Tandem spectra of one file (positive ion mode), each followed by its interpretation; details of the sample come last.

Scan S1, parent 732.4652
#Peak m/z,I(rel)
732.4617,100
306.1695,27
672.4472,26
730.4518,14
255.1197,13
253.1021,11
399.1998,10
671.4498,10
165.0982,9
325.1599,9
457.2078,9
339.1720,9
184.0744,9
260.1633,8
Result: Neutral losses: C2H4O2 to 672.4472. Observed at 9.5 min.

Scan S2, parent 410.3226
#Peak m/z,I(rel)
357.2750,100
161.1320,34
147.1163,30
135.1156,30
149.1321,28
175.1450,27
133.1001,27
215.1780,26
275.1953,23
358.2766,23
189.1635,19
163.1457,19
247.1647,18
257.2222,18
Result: [M+NH4]+ of C24H40O4; probably Deoxycholic acid, CC(CCC(=O)O)C1CCC2C3CCC4CC(O)CCC4(C)C3CC(O)C12C or a near isomer. Class: Steroids and steroid derivatives. Estimated probability 0.81. Observed at 6.2 min.
Candidates for C24H40O4 [M+NH4]+, with the chance of each: Deoxycholic acid, CC(CCC(=O)O)C1CCC2C3CCC4CC(O)CCC4(C)C3CC(O)C12C: 0.39 | Hyodeoxycholic acid, CC(CCC(=O)O)C1CCC2C3CC(O)C4CC(O)CCC4(C)C3CCC12C: 0.08 | ChenoDeoxyCholic acid, CC(CCC(=O)O)C1CCC2C3C(O)CC4CC(O)CCC4(C)C3CCC12C: 0.08 | CC(CCC(=O)O)C1CCC2C3CCC4CC(O)CCC4(C)C3C(O)CC12C: 0.04 | 11beta,12beta-Dihydroxy-5beta-cholan-24-oic Acid, CC(CCC(=O)O)C1CCC2C3CCC4CCCCC4(C)C3C(O)C(O)C12C: 0.04 | other: 0.37
Peak formulas, by exact mass: 357.2750: C24H37O2+ | 215.1780: C16H23+ | 189.1635: C14H21+ | 161.1320: C12H17+ | 149.1321: C11H17+ | 147.1163: C11H15+ | 135.1156: C10H15+ | 133.1001: C10H13+

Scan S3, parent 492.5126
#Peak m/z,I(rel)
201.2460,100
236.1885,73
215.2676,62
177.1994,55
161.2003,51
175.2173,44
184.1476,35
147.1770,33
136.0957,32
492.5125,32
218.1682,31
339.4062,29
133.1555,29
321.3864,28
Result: Small ions: 136.0957 C5H14NO3+. Observed at 6.4 min.

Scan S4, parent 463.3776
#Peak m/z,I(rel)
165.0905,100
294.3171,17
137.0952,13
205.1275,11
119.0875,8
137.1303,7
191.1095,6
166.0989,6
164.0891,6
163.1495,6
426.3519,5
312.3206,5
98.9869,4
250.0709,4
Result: [M+H]+ of C29H50O4; a weak lead is Cc1c(C)c2c(c(C)c1O)CCC(C)(CCCC(C)CCCC(C)(O)CCCC(C)(C)O)O2 or something close to it. Class: Prenol lipids. Estimated probability 0.50. Observed at 7.6 min.
Candidates for C29H50O4 [M+H]+, with the chance of each: Cc1c(C)c2c(c(C)c1O)CCC(C)(CCCC(C)CC(O)CC(C)CCCC(C)(C)O)O2: 0.23 | Cc1c(C)c2c(c(C)c1O)CCC(C)(CCCC(C)CCCC(C)(O)CCCC(C)(C)O)O2: 0.10 | other: 0.67
Peak formulas, by exact mass: 165.0905: C10H13O2+ | 137.0952: C9H13O+

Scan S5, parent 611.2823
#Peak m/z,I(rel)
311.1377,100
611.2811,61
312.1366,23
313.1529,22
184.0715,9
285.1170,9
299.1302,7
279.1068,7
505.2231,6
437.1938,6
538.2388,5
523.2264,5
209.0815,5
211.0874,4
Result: Ion formula probably C35H39N4O6+. Estimated probability 0.55. Observed at 6.7 min.
Peak formulas, by exact mass: 611.2811: precursor | 505.2231: C31H29N4O3+ | 313.1529: C18H21N2O3+ | 312.1366: C22H18NO+ | 311.1377: C18H19N2O3+ | 285.1170: C11H17N4O5+ | 279.1068: C12H15N4O4+ | 211.0874: C13H11N2O+ | 184.0715: C7H10N3O3+

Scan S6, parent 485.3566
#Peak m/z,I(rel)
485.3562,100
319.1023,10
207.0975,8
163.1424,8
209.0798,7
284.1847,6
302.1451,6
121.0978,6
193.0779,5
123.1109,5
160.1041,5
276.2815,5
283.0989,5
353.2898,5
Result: Ion formula probably C29H50NaO4+. This ion alone may not settle the call. Observed at 8.6 min.

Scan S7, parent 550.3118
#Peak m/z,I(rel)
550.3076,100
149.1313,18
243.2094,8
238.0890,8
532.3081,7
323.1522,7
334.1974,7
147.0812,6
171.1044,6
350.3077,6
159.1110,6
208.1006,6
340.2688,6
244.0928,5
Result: [M+Na]+ of C31H45NO6; a weak lead is CC(CCC(=O)Nc1ccc(O)c(C(=O)O)c1)C1CCC2C3C(O)CC4CC(O)CCC4(C)C3CCC12C or something close to it. Class: Steroids and steroid derivatives. This ion alone may not settle the call. Estimated probability 0.50. Observed at 5.8 min.
Peak formulas, by exact mass: 550.3076: precursor | 334.1974: C17H29NNaO4+ | 323.1522: C20H21NO3+• | 244.0928: C12H15NNaO3+ | 171.1044: C12H13N+• | 149.1313: C11H17+ | 147.0812: C10H11O+

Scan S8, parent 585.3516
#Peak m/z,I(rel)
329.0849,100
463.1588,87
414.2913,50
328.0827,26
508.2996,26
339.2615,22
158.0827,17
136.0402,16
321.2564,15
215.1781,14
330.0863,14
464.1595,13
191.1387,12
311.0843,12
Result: Unassigned. Observed at 6.1 min.

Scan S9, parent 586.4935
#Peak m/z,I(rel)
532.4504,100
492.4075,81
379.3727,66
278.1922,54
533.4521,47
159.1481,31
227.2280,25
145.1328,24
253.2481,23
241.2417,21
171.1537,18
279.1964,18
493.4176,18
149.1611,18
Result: Not annotated. Observed at 6.4 min.

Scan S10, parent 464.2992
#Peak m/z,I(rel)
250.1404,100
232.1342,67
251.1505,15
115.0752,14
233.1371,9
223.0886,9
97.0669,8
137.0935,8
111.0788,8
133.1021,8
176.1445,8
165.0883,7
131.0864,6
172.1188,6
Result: Small ions: 131.0864 C10H11+. Observed at 6.8 min.

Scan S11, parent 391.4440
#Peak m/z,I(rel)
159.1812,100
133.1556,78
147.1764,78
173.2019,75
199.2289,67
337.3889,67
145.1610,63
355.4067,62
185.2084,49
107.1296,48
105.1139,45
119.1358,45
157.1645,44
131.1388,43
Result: Small ions: 173.2019 C10H25N2+, 105.1139 C3H13N4+. Observed at 5.9 min.

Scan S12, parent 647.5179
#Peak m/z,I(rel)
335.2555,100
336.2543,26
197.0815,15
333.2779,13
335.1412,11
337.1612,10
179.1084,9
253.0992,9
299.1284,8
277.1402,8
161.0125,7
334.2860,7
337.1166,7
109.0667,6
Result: Ion formula probably C38H72NaO6+. This ion alone may not settle the call. Estimated probability 0.80. Observed at 8.2 min.
Peak formulas, by exact mass: 277.1402: C14H22NaO4+ | 197.0815: C10H13O4+

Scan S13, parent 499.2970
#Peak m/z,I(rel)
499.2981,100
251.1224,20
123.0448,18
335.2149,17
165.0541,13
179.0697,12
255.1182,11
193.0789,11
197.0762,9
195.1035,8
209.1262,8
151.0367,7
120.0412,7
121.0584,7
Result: Small ions: 123.0448 C7H7O2+. Observed at 8.8 min.

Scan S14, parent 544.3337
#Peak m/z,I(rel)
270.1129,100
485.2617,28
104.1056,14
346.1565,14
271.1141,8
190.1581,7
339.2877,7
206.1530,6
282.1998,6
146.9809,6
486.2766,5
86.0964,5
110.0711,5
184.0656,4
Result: Ion formula C26H52NNaO7P+; adduct and structure open. A better scan would help confirm this. Observed at 6.9 min.

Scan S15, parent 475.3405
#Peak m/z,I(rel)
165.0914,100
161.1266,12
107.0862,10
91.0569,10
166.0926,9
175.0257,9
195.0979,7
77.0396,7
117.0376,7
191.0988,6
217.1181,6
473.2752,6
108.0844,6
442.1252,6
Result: Small ions: 107.0862 C8H11+, 77.0396 C6H5+. Observed at 6.0 min.

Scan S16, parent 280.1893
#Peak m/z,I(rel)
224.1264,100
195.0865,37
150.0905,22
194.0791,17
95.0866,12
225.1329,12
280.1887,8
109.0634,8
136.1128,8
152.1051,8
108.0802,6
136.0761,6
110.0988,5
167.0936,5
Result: Likely formula C16H25NO3 ([M+H]+, ion C16H26NO3+). A better scan would help confirm this. Estimated probability 0.91. Observed at 6.8 min.
Candidates for C16H25NO3 [M+H]+, with the chance of each: Axomadol, COc1cccc(C2(O)CC(O)CCC2CN(C)C)c1: 0.14 | other: 0.86
Peak formulas, by exact mass: 280.1887: precursor | 224.1264: C12H18NO3+ | 150.0905: C9H12NO+ | 136.1128: C9H14N+ | 136.0761: C8H10NO+ | 109.0634: C7H9O+ | 108.0802: C7H10N+

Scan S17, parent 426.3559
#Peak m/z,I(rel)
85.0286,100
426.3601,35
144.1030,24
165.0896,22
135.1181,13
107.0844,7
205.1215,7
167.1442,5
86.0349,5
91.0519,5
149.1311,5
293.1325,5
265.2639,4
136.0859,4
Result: Ion formula C25H48NO4+; adduct and structure open. A better scan would help confirm this. Estimated probability 0.95. Observed at 7.7 min.
Peak formulas, by exact mass: 426.3601: precursor | 205.1215: C13H17O2+ | 165.0896: C10H13O2+ | 149.1311: C11H17+ | 107.0844: C8H11+ | 85.0286: C4H5O2+

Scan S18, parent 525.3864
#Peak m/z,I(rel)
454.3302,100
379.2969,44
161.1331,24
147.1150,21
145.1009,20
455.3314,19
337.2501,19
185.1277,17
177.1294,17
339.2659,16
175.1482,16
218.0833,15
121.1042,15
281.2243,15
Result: Ion formula probably C29H53N2O6+. Class: Steroids and steroid derivatives. Estimated probability 0.79. Observed at 5.8 min.
Peak formulas, by exact mass: 454.3302: C29H44NO3+ | 339.2659: C19H35N2O3+ | 337.2501: C19H33N2O3+ | 281.2243: C21H29+ | 185.1277: C9H17N2O2+ | 175.1482: C13H19+ | 161.1331: C12H17+ | 145.1009: C11H13+

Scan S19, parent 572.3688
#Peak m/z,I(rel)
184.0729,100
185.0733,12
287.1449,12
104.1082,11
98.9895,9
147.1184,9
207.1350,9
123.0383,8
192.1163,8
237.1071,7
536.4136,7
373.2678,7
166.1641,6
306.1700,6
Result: Likely formula C30H54NO7P ([M+H]+, ion C30H55NO7P+). Class: Glycerophospholipids. Estimated probability 0.77. Observed at 7.0 min.
Peak formulas, by exact mass: 306.1700: C17H24NO4+ | 184.0729: C5H15NO4P+

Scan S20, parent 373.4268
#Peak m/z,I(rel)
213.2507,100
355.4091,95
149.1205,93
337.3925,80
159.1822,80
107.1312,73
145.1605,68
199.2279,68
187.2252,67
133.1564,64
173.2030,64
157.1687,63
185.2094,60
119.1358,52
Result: Small ions: 157.1687 C9H21N2+. Observed at 6.4 min.

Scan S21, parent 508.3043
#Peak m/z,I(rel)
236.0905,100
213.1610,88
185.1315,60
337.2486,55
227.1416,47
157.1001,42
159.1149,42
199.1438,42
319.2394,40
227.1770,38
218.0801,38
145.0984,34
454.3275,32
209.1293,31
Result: Ion formula probably C28H46NO5S+. Estimated probability 0.85. Observed at 5.7 min.
Peak formulas, by exact mass: 236.0905: C12H14NO4+ | 227.1416: C16H19O+ | 218.0801: C12H12NO3+ | 185.1315: C14H17+ | 157.1001: C12H13+

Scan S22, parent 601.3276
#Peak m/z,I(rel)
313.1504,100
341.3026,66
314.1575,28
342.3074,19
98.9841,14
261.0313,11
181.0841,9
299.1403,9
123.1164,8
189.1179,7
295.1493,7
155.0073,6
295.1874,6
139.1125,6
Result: A weak lead: LPI 18:0, C27H53O12P, [M+H]+. A better scan would help confirm this. Estimated probability 0.67. Observed at 7.2 min.
Peak formulas, by exact mass: 341.3026: C21H41O3+ | 313.1504: C12H25O9+ | 295.1874: C17H27O4+ | 295.1493: C23H19+ | 181.0841: C10H13O3+ | 139.1125: C9H15O+ | 123.1164: C9H15+ | 98.9841: H4O4P+

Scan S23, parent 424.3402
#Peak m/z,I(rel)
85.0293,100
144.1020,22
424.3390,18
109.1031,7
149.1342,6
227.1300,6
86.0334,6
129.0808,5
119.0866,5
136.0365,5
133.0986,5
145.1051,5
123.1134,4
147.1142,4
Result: Ion formula probably C25H46NO4+. A better scan would help confirm this. Estimated probability 0.89. Observed at 7.2 min.
Peak formulas, by exact mass: 424.3390: precursor | 144.1020: C7H14NO2+ | 85.0293: C4H5O2+

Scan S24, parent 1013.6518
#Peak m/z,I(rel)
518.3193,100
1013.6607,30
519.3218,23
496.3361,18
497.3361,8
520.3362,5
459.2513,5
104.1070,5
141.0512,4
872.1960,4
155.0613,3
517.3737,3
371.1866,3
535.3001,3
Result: Ion formula probably C48H100N2NaO14P2+. Estimated probability 0.74. Observed at 6.7 min.
Peak formulas, by exact mass: 1013.6607: precursor | 104.1070: C5H14NO+

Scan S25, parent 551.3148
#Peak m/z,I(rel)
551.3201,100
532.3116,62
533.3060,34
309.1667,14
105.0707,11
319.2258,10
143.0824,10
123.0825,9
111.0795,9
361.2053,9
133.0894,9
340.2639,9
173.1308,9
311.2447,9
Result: Neutral losses: H2O to 533.3060. Small ions: 105.0707 C8H9+. Observed at 6.4 min.

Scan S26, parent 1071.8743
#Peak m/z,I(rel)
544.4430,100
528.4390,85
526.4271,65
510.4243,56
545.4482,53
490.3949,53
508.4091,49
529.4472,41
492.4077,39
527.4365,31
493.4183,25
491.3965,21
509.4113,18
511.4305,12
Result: No confident match or formula. Observed at 5.9 min.

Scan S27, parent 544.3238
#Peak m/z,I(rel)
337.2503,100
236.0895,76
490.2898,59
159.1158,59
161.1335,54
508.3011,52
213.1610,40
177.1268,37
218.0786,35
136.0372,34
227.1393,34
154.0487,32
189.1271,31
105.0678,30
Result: Likely formula C31H45NO7 ([M+H]+, ion C31H46NO7+). Class: Steroids and steroid derivatives. Estimated probability 0.87. Observed at 5.6 min.
Candidates for C31H45NO7 [M+H]+, with the chance of each: CC(CCC(=O)Nc1ccc(O)c(C(=O)O)c1)C1CCC2C3C(O)CC4CC(O)CCC4(C)C3CC(O)C12C (in silico): 0.17 | other: 0.83
Peak formulas, by exact mass: 508.3011: C31H42NO5+ | 490.2898: C28H42O7+• | 337.2503: C24H33O+ | 236.0895: C12H14NO4+ | 189.1271: C13H17O+ | 177.1268: C12H17O+ | 159.1158: C12H15+ | 154.0487: C7H8NO3+

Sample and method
The study covers: Homo sapiens, Bacteria
MS platform: Orbitrap Fusion
Preparation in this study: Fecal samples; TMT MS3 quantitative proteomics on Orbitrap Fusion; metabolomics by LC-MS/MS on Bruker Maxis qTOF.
Study: UC Severity Multiomics MSV000082094
